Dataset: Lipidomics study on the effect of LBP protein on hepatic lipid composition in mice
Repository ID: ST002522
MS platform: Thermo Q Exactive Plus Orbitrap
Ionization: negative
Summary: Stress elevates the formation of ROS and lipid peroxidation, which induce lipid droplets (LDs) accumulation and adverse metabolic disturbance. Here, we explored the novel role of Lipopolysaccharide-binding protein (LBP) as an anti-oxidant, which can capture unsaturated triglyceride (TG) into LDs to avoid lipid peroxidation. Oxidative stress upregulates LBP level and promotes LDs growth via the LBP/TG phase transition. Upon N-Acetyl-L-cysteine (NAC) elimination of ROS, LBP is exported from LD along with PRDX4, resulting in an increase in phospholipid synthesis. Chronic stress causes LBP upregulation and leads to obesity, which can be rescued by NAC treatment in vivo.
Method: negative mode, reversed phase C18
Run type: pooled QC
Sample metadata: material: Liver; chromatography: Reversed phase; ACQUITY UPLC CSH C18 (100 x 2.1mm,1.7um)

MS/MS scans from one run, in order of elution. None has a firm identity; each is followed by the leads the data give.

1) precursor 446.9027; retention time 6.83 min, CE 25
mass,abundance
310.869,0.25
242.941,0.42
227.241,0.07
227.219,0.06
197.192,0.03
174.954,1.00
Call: Likely inorganic or metal-containing ion.

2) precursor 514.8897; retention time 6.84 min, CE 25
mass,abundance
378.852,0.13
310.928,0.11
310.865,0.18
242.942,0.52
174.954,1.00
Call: Likely inorganic or metal-containing ion.

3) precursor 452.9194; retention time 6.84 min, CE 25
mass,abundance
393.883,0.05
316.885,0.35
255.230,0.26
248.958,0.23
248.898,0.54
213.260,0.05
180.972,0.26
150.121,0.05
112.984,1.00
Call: Likely inorganic or metal-containing ion.

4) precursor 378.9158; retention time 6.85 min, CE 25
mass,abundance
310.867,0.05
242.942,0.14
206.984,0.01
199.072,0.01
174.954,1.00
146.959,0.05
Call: Likely inorganic or metal-containing ion.

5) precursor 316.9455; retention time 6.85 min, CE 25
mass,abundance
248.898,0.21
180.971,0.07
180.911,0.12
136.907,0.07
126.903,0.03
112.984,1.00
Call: Likely inorganic or metal-containing ion. The spectrum may be mixed.

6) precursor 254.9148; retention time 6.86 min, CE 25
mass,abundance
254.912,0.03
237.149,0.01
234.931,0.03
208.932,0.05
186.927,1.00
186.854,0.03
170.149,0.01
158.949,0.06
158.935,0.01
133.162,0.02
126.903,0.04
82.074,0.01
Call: Likely inorganic or metal-containing ion. The spectrum may be mixed.

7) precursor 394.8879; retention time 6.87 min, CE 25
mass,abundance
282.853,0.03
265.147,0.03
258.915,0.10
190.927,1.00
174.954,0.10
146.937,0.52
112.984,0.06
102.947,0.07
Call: Likely inorganic or metal-containing ion.

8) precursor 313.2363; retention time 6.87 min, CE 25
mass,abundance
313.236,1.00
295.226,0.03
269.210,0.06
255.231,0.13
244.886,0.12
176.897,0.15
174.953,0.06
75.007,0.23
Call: Tentative composition C18H33O4-.

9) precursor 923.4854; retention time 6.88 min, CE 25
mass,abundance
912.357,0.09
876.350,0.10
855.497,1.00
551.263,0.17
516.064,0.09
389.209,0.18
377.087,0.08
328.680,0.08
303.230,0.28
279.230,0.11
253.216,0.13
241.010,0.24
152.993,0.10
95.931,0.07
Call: Tentatively the lipid PI 36:5 (C45H77O13P, [M-H+HCOONa]-). Another ion of the same compound would help confirm this.
Annotated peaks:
- 855.497 C45H76O13P-
- 389.209 C26H29O3-
- 303.230 C20H31O2-
- 279.230 C18H31O2-
- 253.216 C16H29O2-

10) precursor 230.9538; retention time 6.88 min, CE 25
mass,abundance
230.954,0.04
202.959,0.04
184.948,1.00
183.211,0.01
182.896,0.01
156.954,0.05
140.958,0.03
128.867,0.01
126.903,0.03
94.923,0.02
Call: Likely inorganic or metal-containing ion.

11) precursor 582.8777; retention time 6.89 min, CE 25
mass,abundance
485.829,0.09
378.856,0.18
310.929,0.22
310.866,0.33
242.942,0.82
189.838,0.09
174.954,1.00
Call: Likely inorganic or metal-containing ion.

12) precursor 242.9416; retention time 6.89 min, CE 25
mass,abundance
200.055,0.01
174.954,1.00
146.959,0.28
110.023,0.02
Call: Likely inorganic or metal-containing ion. A better scan would help confirm this.

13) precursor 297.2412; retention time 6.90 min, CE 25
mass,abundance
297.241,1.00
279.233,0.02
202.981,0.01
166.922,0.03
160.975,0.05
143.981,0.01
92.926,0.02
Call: Tentative composition C18H33O3-.

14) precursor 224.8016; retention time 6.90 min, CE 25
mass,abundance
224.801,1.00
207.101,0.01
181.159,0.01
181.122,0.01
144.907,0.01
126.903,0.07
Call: Likely inorganic or metal-containing ion. A better scan would help confirm this.

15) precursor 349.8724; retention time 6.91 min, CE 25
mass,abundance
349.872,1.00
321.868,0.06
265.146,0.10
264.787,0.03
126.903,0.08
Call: Likely inorganic or metal-containing ion. A better scan would help confirm this.

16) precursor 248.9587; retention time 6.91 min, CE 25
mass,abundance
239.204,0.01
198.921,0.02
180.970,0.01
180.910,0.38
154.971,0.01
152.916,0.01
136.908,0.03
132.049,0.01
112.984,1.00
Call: Tentative composition C10H2O6P-. May be an in-source fragment. Some main peaks are unassigned, so the spectrum may be mixed.
